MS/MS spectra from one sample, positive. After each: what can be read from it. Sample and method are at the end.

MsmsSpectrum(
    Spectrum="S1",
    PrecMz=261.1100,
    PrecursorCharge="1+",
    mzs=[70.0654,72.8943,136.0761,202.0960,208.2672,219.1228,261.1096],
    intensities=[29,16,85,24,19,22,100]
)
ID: Not annotated. Observed at 9.0 min.

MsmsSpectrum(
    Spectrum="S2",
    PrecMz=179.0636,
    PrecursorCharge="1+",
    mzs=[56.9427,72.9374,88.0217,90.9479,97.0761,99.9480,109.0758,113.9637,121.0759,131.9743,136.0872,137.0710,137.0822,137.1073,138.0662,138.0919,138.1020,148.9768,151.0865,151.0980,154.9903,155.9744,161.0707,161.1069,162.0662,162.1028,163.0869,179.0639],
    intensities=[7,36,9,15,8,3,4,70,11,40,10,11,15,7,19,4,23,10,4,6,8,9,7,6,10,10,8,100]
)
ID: Unassigned. Observed at 9.5 min.

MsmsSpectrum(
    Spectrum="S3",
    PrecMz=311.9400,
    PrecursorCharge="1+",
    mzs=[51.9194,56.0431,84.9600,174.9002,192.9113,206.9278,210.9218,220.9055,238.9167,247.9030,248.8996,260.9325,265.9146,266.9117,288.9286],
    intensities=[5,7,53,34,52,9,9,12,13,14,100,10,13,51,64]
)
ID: Likely inorganic or metal-containing ion. (p = 0.80). Observed at 12.1 min.

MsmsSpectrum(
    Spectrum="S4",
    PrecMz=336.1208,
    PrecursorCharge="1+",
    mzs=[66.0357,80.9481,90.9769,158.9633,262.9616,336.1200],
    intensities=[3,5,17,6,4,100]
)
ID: Composition C18H19NNaO4+; not identified further. This ion alone may not settle the call. Observed at 9.3 min.

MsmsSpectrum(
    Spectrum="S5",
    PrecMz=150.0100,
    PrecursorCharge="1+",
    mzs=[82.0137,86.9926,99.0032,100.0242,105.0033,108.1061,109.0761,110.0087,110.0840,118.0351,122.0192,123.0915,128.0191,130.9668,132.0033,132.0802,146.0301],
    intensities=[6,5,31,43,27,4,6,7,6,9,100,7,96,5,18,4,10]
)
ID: Not annotated. Observed at 4.3 min.

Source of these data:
Mass spectrometer: Q Exactive
Method: C18 RP-UHPLC positive, Q Exactive
Run type: blank
Project: cheese cultures - Jan 2018
